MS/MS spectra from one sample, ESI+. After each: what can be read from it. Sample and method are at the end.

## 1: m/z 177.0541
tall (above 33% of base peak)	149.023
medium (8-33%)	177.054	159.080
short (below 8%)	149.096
Best ion formula, uncertain: C10H9O3+. Retention time: 287 s.
Candidates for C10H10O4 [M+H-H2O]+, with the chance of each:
- 12% Monoethyl phthalate, CCOC(=O)c1ccccc1C(=O)O
- 88% not listed
Fragment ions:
- m/z 177.054 precursor
- m/z 149.023 C8H5O3+

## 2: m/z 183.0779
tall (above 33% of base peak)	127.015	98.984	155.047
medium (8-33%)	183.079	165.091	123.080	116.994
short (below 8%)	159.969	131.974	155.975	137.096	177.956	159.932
Ranked ion formulas (unconfirmed): C6H16O4P+ 0.13. Losses from the precursor: C2H4 to 155.047, C4H8 to 127.015. Retention time: 287 s.

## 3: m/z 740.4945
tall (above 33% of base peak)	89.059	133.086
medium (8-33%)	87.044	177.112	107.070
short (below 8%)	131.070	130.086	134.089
Ranked ion formulas (unconfirmed): C40H70NO11+ 0.14. By mass alone: 107.070 C4H11O3+, 89.059 C4H9O2+, 87.044 C4H7O2+. Commonly read as 89.059 (polyethylene glycol unit), though other structures fit. Retention time: 288 s.

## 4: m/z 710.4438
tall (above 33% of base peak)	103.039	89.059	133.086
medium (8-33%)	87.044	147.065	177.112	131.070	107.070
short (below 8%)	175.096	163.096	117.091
Ranked ion formulas (unconfirmed): C38H64NO11+ 0.17. By mass alone: 107.070 C4H11O3+, 103.039 C4H7O3+, 89.059 C4H9O2+, 87.044 C4H7O2+. Commonly read as 89.059 (polyethylene glycol unit), though other structures fit. Retention time: 288 s.

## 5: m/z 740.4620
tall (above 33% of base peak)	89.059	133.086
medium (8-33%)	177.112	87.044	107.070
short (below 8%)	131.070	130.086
Likely HO-PEG16-OH, OCCOCCOCCOCCOCCOCCOCCOCCOCCOCCOCCOCCOCCOCCOCCOCCO (C32H66O17, [M+NH4]+). Retention time: 289 s.
Candidates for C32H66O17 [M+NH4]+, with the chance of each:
- 84% HO-PEG16-OH, OCCOCCOCCOCCOCCOCCOCCOCCOCCOCCOCCOCCOCCOCCOCCOCCO
- 16% not listed
Fragment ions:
- m/z 177.112 C8H17O4+
- m/z 133.086 C6H13O3+
- m/z 131.070 C6H11O3+
- m/z 107.070 C4H11O3+
- m/z 89.059 C4H9O2+
- m/z 87.044 C4H7O2+

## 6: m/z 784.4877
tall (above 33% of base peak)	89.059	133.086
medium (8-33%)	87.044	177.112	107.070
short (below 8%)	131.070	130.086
Likely HO-PEG17-OH, OCCOCCOCCOCCOCCOCCOCCOCCOCCOCCOCCOCCOCCOCCOCCOCCOCCO (C34H70O18, [M+NH4]+). Retention time: 296 s.
Candidates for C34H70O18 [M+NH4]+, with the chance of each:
- 87% HO-PEG17-OH, OCCOCCOCCOCCOCCOCCOCCOCCOCCOCCOCCOCCOCCOCCOCCOCCOCCO
- 13% not listed
Fragment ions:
- m/z 177.112 C8H17O4+
- m/z 133.086 C6H13O3+
- m/z 131.070 C6H11O3+
- m/z 107.070 C4H11O3+
- m/z 89.059 C4H9O2+
- m/z 87.044 C4H7O2+

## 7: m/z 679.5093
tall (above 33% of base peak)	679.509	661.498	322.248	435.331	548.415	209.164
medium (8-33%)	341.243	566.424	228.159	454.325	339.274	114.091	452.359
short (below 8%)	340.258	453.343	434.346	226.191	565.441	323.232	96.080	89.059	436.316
Best ion formula, uncertain: C36H67N6O6+. Retention time: 298 s.
Fragment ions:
- m/z 679.509 precursor
- m/z 661.498 C36H65N6O5+
- m/z 566.424 C30H56N5O5+
- m/z 565.441 C30H57N6O4+
- m/z 548.415 C30H54N5O4+
- m/z 454.325 C24H44N3O5+
- m/z 453.343 C24H45N4O4+
- m/z 452.359 C24H46N5O3+
- m/z 436.316 C24H42N3O4+
- m/z 435.331 C24H43N4O3+
- m/z 340.258 C18H34N3O3+
- m/z 339.274 C18H35N4O2+
- m/z 323.232 C18H31N2O3+
- m/z 322.248 C18H32N3O2+
- m/z 228.159 C12H22NO3+
- m/z 226.191 C12H24N3O+
- m/z 209.164 C12H21N2O+
- m/z 114.091 C6H12NO+
- m/z 96.080 C6H10N+

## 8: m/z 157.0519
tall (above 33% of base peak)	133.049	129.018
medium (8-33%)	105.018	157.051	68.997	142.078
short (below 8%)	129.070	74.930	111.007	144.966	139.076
No annotation. Retention time: 317 s.

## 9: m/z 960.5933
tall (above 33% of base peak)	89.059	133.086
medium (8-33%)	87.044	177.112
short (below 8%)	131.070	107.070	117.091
Likely OCCOCCOCCOCCOCCOCCOCCOCCOCCOCCOCCOCCOCCOCCOCCOCCOCCOCCOCCOCCOCCO (C42H86O22, [M+NH4]+). Retention time: 319 s.
Candidates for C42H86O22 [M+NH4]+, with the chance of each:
- 77% OCCOCCOCCOCCOCCOCCOCCOCCOCCOCCOCCOCCOCCOCCOCCOCCOCCOCCOCCOCCOCCO
- 23% not listed
Fragment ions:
- m/z 177.112 C8H17O4+
- m/z 133.086 C6H13O3+
- m/z 131.070 C6H11O3+
- m/z 117.091 C6H13O2+
- m/z 107.070 C4H11O3+
- m/z 89.059 C4H9O2+
- m/z 87.044 C4H7O2+

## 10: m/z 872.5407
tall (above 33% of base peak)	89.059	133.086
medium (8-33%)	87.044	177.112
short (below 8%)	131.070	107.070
Likely OCCOCCOCCOCCOCCOCCOCCOCCOCCOCCOCCOCCOCCOCCOCCOCCOCCOCCOCCO (C38H78O20, [M+NH4]+). Retention time: 320 s.
Candidates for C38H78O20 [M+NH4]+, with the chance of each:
- 73% OCCOCCOCCOCCOCCOCCOCCOCCOCCOCCOCCOCCOCCOCCOCCOCCOCCOCCOCCO
- 27% not listed
Fragment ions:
- m/z 177.112 C8H17O4+
- m/z 133.086 C6H13O3+
- m/z 131.070 C6H11O3+
- m/z 107.070 C4H11O3+
- m/z 89.059 C4H9O2+
- m/z 87.044 C4H7O2+

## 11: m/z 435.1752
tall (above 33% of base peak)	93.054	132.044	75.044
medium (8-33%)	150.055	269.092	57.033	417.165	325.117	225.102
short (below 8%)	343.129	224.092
Ion C21H27N2O8+, likely [M+H]+ of C21H26N2O8; structure open. Retention time: 322 s.
Candidates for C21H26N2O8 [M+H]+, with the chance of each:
- 20% O=C(Nc1ccc(Cc2ccc(NC(=O)OCC(O)CO)cc2)cc1)OCC(O)CO (in silico)
- 3% O=C(Nc1ccc(Cc2ccc(NC(=O)OC(CO)CO)cc2)cc1)OC(CO)CO
- 77% not listed
Fragment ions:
- m/z 417.165 C21H25N2O7+
- m/z 343.129 C18H19N2O5+
- m/z 325.117 C18H17N2O4+
- m/z 269.092 C15H13N2O3+
- m/z 225.102 C14H13N2O+
- m/z 224.092 C11H14NO4+
- m/z 150.055 C8H8NO2+
- m/z 132.044 C8H6NO+
- m/z 93.054 C3H9O3+
- m/z 75.044 C3H7O2+
- m/z 57.033 C3H5O+

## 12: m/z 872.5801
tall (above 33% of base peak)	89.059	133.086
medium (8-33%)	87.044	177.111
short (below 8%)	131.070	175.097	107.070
By mass alone: 89.059 C4H9O2+, 87.044 C4H7O2+. Commonly read as 89.059 (polyethylene glycol unit), though other structures fit. Retention time: 333 s.

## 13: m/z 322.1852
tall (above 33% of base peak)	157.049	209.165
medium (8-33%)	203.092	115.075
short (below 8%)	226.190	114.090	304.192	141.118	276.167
Best ion formula, uncertain: C14H28NO7+. The call may need more than this one scan. Retention time: 337 s.
Fragment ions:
- m/z 203.092 C9H15O5+
- m/z 157.049 C7H9O4+
- m/z 115.075 C6H11O2+

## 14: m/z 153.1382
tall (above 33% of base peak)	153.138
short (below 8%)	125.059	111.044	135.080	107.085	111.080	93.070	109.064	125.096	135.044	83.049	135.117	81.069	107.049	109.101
Best ion formula, uncertain: C9H17N2+. The call may need more than this one scan. Retention time: 338 s.

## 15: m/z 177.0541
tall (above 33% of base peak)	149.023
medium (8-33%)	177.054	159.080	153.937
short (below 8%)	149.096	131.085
Best ion formula, uncertain: C10H9O3+. Retention time: 340 s.
Candidates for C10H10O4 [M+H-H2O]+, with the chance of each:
- 12% Monoethyl phthalate, CCOC(=O)c1ccccc1C(=O)O
- 88% not listed
Fragment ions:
- m/z 177.054 precursor
- m/z 149.023 C8H5O3+

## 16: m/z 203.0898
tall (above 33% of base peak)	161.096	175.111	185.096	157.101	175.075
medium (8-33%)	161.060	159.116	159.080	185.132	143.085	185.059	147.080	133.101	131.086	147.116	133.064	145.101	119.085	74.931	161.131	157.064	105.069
By mass alone: 157.101 C12H13+, 145.101 C11H13+, 143.085 C11H11+, 133.101 C10H13+, 131.086 C10H11+, 119.085 C9H11+, 105.069 C8H9+. Retention time: 343 s.

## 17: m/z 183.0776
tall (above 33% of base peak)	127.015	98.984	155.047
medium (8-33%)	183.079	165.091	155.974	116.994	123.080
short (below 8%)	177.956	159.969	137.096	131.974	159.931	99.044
Best ion formula, uncertain: C6H16O4P+. The call may need more than this one scan. Retention time: 344 s.
Candidates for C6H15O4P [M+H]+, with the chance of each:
- 53% Triethyl phosphate, CCOP(=O)(OCC)OCC
- 47% not listed
Fragment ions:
- m/z 183.079 precursor
- m/z 155.047 C4H12O4P+
- m/z 127.015 C2H8O4P+
- m/z 98.984 H4O4P+

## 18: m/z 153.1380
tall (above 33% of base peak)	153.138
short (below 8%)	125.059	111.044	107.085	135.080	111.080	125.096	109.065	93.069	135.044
Best ion formula, uncertain: C9H17N2+. The call may need more than this one scan. Retention time: 363 s.

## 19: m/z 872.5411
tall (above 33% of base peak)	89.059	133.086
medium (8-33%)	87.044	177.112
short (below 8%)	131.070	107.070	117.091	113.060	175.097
Likely OCCOCCOCCOCCOCCOCCOCCOCCOCCOCCOCCOCCOCCOCCOCCOCCOCCOCCOCCO (C38H78O20, [M+NH4]+). Retention time: 370 s.
Candidates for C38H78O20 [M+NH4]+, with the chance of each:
- 72% OCCOCCOCCOCCOCCOCCOCCOCCOCCOCCOCCOCCOCCOCCOCCOCCOCCOCCOCCO
- 28% not listed
Fragment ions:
- m/z 177.112 C8H17O4+
- m/z 175.097 C8H15O4+
- m/z 133.086 C6H13O3+
- m/z 131.070 C6H11O3+
- m/z 117.091 C6H13O2+
- m/z 113.060 C6H9O2+
- m/z 107.070 C4H11O3+
- m/z 89.059 C4H9O2+
- m/z 87.044 C4H7O2+

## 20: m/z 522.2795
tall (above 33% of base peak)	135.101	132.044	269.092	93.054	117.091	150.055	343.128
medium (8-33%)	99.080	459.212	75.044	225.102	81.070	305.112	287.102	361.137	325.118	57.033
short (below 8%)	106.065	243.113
Ranked ion formulas (unconfirmed): C26H40N3O8+ 0.17. By mass alone: 135.101 C6H15O3+, 93.054 C3H9O3+, 81.070 C6H9+, 75.044 C3H7O2+, 57.033 C3H5O+. Retention time: 379 s.

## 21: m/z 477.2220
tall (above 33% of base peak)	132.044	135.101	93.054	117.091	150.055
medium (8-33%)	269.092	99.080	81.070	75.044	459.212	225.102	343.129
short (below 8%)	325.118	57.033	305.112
Ion C24H33N2O8+, likely [M+H]+ of C24H32N2O8; structure open. Class: Benzene and substituted derivatives. Retention time: 380 s.
Fragment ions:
- m/z 459.212 C24H31N2O7+
- m/z 343.129 C18H19N2O5+
- m/z 305.112 C15H17N2O5+
- m/z 269.092 C15H13N2O3+
- m/z 225.102 C14H13N2O+
- m/z 150.055 C8H8NO2+
- m/z 135.101 C6H15O3+
- m/z 132.044 C8H6NO+
- m/z 117.091 C6H13O2+
- m/z 99.080 C6H11O+
- m/z 93.054 C3H9O3+
- m/z 81.070 C6H9+
- m/z 75.044 C3H7O2+
- m/z 57.033 C3H5O+

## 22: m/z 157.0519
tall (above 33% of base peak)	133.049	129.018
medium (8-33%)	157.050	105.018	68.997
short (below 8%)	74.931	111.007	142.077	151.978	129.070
No annotation. Retention time: 384 s.

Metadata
Instrument: LTQ Orbitrap Elite
Run type: pooled QC
Title: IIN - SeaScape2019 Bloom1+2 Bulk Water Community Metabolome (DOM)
